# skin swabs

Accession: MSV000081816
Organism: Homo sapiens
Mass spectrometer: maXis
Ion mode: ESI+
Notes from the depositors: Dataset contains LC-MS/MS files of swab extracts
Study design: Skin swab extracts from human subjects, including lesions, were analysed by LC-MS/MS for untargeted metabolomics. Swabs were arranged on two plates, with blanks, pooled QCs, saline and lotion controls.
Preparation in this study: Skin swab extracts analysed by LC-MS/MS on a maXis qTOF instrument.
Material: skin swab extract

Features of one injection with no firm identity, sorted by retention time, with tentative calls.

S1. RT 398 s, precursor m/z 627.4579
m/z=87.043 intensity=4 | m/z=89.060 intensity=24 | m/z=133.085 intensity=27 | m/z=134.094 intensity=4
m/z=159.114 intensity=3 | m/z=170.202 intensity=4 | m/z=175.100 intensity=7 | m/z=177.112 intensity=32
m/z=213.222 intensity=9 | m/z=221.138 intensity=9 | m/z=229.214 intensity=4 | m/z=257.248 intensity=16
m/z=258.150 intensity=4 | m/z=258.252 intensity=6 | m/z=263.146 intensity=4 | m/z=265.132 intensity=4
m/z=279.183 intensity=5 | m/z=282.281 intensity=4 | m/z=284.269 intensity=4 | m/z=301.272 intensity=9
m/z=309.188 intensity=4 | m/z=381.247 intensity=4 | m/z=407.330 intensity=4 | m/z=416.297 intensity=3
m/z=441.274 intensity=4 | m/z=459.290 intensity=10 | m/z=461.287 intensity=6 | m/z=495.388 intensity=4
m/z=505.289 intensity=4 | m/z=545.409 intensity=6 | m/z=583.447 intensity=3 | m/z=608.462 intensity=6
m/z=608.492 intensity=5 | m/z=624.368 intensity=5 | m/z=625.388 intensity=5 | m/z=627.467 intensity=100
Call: By mass alone: 89.060 C4H9O2+, 87.043 C4H7O2+. Possible markers: 89.060 (polyethylene glycol unit).

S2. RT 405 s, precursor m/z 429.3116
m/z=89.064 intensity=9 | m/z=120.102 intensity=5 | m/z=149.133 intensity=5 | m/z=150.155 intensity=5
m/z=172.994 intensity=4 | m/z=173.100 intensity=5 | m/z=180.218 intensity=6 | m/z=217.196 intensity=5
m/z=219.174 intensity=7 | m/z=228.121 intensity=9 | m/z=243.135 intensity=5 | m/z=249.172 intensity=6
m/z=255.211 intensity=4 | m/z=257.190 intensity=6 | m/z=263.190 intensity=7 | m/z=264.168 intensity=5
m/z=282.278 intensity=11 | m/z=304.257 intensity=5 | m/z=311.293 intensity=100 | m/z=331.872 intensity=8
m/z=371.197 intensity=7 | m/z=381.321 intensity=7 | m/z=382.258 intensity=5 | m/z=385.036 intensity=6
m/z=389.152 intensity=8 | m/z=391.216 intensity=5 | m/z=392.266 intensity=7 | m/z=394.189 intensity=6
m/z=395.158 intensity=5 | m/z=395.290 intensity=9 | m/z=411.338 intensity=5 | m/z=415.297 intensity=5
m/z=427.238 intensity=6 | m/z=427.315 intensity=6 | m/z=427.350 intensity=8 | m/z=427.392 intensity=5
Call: By mass alone: 149.133 C11H17+, 120.102 C5H14NO2+.

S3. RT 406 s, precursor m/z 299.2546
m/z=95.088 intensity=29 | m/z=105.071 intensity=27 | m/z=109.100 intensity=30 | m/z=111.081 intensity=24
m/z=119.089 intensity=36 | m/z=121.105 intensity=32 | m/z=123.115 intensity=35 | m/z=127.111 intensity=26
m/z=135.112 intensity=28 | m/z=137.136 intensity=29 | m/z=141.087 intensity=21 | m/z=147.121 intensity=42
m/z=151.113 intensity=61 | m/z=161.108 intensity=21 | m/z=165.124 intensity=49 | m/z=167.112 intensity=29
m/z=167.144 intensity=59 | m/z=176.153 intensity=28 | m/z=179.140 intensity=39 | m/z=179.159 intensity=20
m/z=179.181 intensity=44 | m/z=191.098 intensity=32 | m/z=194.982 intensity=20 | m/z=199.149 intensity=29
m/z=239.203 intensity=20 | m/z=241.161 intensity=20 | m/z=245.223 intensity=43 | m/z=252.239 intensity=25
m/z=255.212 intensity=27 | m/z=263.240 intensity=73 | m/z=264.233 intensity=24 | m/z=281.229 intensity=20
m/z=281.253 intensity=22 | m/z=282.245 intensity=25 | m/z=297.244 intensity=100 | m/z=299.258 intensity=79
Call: Composition C18H35O3+; not identified further. A better scan would help confirm this.

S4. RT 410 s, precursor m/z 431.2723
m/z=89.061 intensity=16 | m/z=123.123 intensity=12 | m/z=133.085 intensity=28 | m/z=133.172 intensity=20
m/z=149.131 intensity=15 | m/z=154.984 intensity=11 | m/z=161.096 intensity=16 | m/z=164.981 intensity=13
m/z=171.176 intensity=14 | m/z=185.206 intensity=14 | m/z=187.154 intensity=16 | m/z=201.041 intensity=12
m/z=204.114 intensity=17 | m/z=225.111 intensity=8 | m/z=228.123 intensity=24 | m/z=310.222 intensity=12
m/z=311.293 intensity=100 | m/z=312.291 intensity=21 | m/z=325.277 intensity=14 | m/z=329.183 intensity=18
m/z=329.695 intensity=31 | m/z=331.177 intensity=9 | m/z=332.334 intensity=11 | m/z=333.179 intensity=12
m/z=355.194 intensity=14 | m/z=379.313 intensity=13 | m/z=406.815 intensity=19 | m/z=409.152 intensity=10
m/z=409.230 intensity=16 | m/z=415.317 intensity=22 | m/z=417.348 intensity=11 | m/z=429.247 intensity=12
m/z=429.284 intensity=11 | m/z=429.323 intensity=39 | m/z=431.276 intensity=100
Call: By mass alone: 171.176 C11H23O+, 89.061 C4H9O2+. Possible markers: 89.061 (polyethylene glycol unit).

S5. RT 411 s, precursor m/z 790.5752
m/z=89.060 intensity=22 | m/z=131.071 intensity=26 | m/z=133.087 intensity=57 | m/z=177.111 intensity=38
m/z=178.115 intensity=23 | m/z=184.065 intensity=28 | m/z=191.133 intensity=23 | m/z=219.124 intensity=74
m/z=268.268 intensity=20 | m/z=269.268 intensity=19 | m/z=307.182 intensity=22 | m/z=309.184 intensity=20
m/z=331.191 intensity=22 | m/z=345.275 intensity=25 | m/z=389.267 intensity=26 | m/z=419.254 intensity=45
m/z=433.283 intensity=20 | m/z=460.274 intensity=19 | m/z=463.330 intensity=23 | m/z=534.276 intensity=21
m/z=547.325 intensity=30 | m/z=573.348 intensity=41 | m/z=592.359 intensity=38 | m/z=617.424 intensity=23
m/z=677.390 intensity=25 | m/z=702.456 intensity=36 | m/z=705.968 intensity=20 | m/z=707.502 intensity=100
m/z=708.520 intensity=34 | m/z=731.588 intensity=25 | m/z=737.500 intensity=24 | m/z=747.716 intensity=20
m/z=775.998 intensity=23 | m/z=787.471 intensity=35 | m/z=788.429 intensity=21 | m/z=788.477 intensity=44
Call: By mass alone: 89.060 C4H9O2+. Possible markers: 89.060 (polyethylene glycol unit).

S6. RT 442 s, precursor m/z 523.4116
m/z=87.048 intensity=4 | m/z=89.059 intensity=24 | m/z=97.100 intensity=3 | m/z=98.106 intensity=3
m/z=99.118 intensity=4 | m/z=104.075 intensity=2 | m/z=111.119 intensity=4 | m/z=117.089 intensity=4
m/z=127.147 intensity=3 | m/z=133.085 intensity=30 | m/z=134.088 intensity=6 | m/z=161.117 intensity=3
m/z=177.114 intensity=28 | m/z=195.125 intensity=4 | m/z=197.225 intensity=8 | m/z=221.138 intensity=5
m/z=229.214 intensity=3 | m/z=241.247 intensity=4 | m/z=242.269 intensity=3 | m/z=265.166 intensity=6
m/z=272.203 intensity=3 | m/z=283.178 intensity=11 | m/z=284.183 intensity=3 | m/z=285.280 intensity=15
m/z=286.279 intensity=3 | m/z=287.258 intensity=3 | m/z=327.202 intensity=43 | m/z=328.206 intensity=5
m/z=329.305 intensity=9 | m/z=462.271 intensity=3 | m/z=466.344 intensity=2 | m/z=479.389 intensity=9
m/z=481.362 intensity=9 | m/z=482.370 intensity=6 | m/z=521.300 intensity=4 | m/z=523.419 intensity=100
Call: Mass differences fit C3H6 to 481.362. By mass alone: 127.147 C9H19+, 99.118 C7H15+, 97.100 C7H13+, 89.059 C4H9O2+. Possible markers: 89.059 (polyethylene glycol unit).

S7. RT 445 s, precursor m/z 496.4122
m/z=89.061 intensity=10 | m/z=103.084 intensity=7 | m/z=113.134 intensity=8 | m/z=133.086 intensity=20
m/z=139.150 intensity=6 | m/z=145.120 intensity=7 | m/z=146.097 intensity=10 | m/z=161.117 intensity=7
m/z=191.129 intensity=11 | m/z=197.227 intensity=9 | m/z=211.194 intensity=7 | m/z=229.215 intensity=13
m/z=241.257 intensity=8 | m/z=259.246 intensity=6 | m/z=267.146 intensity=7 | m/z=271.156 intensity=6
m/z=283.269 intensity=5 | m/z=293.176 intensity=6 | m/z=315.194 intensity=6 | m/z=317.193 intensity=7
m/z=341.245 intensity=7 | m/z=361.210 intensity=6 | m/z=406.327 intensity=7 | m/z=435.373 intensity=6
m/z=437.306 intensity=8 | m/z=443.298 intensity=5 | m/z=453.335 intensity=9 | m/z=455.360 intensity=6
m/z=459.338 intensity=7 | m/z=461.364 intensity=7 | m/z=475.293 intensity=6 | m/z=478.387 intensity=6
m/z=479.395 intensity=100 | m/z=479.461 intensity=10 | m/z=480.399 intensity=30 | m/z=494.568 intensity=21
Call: By mass alone: 113.134 C8H17+, 89.061 C4H9O2+.

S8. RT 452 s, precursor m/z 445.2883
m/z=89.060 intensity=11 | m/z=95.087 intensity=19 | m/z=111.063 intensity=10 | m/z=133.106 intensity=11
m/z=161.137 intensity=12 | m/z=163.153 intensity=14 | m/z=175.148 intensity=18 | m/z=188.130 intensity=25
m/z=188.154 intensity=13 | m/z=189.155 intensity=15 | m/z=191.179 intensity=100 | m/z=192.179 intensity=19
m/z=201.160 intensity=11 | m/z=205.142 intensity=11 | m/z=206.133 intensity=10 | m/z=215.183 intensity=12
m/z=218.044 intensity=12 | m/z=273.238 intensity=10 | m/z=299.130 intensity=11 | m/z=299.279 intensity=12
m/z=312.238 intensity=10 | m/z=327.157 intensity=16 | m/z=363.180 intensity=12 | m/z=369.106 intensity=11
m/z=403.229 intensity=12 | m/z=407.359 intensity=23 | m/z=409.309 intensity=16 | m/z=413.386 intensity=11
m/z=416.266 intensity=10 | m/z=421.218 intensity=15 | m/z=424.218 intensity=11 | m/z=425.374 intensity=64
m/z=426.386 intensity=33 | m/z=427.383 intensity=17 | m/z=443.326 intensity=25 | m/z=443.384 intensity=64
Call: Mass differences fit HCl to 409.309. By mass alone: 95.087 C7H11+, 89.060 C4H9O2+.

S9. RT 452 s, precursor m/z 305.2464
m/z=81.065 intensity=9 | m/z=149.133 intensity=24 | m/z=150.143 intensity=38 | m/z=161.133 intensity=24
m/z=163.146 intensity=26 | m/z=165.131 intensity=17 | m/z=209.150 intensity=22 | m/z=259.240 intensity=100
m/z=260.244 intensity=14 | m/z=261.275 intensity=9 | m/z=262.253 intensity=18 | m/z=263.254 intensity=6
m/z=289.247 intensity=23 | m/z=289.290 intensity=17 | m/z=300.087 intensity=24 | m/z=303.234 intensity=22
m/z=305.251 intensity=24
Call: Best ion formula, uncertain: C20H33O2+.

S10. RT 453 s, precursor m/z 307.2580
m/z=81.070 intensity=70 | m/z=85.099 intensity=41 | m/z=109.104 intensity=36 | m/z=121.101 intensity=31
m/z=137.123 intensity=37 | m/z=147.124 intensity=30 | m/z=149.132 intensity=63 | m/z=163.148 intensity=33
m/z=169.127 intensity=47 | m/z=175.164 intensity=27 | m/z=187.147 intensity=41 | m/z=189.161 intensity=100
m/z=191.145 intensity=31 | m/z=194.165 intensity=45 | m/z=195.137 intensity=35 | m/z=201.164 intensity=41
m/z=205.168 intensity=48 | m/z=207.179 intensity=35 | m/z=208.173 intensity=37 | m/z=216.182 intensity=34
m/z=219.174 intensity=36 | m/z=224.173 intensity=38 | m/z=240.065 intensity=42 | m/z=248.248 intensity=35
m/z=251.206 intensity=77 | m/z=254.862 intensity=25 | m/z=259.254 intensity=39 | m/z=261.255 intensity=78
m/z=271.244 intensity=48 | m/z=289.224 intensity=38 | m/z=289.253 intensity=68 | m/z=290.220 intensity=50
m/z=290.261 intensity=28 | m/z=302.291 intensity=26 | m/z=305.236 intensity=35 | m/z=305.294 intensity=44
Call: Mass differences fit CH4S to 259.254. By mass alone: 81.070 C6H9+.

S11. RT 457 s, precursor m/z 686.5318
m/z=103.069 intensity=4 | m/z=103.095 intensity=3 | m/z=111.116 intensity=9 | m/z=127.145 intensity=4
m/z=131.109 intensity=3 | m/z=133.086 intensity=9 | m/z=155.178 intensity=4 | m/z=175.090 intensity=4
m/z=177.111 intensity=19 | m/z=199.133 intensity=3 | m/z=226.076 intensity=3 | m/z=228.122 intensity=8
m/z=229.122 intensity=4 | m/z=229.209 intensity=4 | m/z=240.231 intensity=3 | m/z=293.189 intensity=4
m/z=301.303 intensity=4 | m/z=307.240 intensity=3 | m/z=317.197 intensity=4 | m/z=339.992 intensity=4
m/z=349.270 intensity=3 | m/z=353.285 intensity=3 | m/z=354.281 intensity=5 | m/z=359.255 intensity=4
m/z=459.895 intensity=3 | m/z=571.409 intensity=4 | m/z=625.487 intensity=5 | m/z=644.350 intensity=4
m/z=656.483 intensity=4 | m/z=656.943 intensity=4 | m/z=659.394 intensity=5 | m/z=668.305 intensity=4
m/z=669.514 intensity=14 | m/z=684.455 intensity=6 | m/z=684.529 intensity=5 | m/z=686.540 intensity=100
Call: By mass alone: 155.178 C11H23+, 111.116 C8H15+.

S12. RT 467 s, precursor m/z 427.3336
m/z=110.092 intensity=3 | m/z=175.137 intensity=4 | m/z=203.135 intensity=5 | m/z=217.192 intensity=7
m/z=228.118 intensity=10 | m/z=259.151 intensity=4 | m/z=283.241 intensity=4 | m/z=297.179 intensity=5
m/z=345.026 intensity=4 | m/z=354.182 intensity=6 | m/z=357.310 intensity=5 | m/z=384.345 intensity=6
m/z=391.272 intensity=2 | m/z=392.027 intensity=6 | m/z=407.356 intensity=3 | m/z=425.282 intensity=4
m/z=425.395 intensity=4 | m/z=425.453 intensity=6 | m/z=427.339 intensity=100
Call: Best ion formula, uncertain: C23H48NaO5+. Another ion of the same compound would help confirm this.

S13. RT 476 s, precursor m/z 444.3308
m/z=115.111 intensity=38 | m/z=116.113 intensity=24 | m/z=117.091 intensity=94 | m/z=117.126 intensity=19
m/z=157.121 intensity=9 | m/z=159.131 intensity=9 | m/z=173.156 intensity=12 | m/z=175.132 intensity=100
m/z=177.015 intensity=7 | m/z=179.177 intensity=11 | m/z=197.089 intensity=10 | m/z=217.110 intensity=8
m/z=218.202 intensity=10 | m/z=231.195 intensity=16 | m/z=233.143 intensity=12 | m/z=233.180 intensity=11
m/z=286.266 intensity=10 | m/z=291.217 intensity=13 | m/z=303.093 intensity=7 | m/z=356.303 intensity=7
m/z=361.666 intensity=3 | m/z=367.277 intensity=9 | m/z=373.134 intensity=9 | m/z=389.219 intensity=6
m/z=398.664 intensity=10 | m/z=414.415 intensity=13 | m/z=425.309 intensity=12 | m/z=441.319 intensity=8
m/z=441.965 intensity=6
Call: Ranked ion formulas (unconfirmed): C24H46NO6+ 0.50. If C24H46NO6+: peaks explained: 291.217 C15H31O5+, 231.195 C13H27O3+, 179.177 C13H23+, 175.132 C9H19O3+, 157.121 C9H17O2+, 117.126 C7H17O+, 117.091 C6H13O2+, 115.111 C7H15O+.

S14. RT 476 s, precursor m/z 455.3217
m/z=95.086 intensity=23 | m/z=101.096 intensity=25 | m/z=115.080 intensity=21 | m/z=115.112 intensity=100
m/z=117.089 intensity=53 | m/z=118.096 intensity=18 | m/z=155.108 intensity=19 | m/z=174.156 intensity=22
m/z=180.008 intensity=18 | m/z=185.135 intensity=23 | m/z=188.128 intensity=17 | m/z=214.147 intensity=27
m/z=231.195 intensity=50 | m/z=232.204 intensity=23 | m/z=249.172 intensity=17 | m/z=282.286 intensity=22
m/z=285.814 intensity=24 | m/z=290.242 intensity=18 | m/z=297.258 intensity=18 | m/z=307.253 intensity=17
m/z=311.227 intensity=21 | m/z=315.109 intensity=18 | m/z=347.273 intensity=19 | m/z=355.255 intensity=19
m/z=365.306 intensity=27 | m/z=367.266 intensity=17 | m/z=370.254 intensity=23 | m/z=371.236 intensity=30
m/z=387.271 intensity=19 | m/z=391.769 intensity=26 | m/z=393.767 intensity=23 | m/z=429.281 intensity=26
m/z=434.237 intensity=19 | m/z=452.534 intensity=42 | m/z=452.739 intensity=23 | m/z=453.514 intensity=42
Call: By mass alone: 118.096 C4H12N3O+, 95.086 C7H11+.

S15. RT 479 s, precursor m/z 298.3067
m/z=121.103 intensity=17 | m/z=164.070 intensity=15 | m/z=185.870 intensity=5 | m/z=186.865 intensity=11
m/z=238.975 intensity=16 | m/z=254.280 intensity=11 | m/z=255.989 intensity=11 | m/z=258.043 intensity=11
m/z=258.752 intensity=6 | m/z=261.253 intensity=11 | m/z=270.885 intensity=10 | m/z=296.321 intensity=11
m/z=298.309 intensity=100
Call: Best ion formula, uncertain: C19H40NO+. A better scan would help confirm this.

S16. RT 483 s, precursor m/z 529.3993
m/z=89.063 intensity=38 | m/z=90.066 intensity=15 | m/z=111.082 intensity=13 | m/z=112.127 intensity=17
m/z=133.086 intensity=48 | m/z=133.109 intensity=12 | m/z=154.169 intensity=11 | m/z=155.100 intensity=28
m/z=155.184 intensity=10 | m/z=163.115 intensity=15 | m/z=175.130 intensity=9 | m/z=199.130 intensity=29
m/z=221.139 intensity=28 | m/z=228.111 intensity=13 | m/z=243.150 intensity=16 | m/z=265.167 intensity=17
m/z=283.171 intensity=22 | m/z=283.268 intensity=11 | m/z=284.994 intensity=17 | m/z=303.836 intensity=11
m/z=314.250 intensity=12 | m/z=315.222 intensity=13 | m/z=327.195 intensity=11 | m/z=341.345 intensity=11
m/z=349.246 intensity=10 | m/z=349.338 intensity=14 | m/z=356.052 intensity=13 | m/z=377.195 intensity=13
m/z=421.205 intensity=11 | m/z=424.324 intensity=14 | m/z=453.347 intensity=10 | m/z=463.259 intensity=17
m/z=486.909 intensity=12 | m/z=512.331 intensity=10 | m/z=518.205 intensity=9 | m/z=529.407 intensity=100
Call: Mass differences fit C6H12O6 to 349.338. By mass alone: 111.082 C7H11O+.
